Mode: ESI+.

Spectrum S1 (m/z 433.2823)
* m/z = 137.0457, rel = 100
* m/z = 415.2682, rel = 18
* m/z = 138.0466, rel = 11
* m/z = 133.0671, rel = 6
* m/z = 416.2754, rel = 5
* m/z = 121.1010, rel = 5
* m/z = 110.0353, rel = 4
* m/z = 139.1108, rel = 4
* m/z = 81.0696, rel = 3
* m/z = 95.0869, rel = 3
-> Tentative composition C23H37N4O4+. Retention 6.0 min.
Peak assignments: 110.0353 C4H4N3O+; 121.1010 C9H13+; 137.0457 C5H5N4O+

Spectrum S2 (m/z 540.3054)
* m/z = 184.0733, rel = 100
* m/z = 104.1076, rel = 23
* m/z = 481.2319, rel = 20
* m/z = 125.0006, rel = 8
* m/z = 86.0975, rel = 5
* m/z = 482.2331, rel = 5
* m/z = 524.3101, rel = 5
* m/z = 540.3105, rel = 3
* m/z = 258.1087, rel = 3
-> Tentative composition C26H48NNaO7P+. Retention 6.5 min.
Peak assignments: 86.0975 C5H12N+; 104.1076 C5H14NO+; 481.2319 C23H39NaO7P+ loss of C3H9N; 540.3105 precursor

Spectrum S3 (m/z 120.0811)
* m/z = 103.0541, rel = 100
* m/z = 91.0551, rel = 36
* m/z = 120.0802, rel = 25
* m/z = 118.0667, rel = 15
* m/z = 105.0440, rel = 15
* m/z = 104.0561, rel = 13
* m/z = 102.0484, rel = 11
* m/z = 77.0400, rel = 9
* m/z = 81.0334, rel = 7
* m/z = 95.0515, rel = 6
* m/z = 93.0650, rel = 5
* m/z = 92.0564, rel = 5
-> Composition C8H10N+; not identified further. A better scan would help confirm this. Retention 0.5 min.
Peak assignments: 91.0551 C7H7+ loss of CH3N; 103.0541 C8H7+ loss of NH3; 120.0802 precursor

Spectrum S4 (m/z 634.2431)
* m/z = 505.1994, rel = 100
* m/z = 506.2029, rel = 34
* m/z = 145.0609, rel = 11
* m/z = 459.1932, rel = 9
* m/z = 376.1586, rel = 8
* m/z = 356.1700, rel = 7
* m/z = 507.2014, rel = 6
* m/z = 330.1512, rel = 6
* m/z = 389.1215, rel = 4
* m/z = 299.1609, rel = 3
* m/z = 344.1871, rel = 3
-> Losses from the precursor: C5H7NO3 to 505.1994. Fragments with one fitting formula: 145.0609 C5H9N2O3+. Formula: undetermined. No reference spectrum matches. Retention 4.3 min.

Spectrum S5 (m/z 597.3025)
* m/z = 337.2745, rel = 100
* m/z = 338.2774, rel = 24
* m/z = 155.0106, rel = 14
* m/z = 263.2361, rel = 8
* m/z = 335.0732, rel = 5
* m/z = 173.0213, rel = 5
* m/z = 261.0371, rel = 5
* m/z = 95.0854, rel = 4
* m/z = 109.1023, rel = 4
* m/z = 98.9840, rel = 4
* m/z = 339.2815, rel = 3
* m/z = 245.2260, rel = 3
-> Tentatively the lipid LPI 18:2 (C27H49O12P, [M+H]+). Retention 6.5 min.
Peak assignments: 155.0106 C3H8O5P+; 173.0213 C3H10O6P+; 261.0371 C6H14O9P+; 335.0732 C9H20O11P+; 337.2745 C21H37O3+

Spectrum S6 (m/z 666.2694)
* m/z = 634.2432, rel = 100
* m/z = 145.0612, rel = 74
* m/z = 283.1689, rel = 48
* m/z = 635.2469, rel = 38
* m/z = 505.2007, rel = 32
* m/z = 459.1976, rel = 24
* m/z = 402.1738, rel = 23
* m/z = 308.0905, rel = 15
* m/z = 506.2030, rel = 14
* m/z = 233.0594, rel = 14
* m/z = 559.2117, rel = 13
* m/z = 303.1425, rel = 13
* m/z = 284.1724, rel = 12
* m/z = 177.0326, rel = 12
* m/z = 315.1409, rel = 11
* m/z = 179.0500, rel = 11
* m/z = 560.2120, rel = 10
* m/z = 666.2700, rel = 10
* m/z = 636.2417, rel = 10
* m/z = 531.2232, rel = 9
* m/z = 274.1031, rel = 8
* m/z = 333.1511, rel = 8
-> Losses from the precursor: CH4O to 634.2432. Fragments with one fitting formula: 145.0612 C5H9N2O3+. Formula: undetermined. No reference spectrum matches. Retention 4.9 min.

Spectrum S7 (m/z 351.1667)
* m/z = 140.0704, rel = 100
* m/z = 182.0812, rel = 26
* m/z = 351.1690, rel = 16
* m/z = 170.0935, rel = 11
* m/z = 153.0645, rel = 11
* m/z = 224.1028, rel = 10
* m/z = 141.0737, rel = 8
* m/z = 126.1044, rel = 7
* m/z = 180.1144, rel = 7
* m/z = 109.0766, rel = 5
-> Fragments with one fitting formula: 109.0766 C6H9N2+. Formula candidates: C16H23N4O5+, score 0.46. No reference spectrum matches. Retention 0.4 min.

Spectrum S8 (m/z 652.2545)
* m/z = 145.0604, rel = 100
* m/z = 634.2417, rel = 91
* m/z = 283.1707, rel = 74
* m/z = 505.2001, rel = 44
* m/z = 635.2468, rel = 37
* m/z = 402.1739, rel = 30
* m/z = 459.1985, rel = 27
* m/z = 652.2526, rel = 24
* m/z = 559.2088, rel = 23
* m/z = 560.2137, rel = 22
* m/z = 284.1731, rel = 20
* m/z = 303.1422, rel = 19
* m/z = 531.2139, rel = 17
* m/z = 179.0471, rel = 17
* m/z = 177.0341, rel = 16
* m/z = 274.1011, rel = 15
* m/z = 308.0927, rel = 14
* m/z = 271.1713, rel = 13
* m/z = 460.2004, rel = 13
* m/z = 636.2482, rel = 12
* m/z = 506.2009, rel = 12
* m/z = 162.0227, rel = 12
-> Likely formula C30H41N3O11S ([M+H]+, ion C30H42N3O11S+). Retention 4.5 min.
Peak assignments: 145.0604 C5H9N2O3+; 162.0227 C5H8NO3S+; 274.1011 C14H16N3OS+; 283.1707 C19H23O2+; 303.1422 C18H23O2S+; 531.2139 C24H37NO10S+•; 559.2088 C25H37NO11S+•; 560.2137 C28H34NO11+ loss of C2H8N2S; 634.2417 C30H40N3O10S+ loss of H2O; 652.2526 precursor

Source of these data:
Source given for the study: food metagenome
Acquired on: maXis
Sample: material: ground meat; method: C18 RP-UHPLC, positive ESI, maXis Impact; extract: ethanol-water (19:1); strain: Kroger brand
Title: Sytem wide MS class 2018 Food group 1 meat
Keywords: meat, food, GFOP
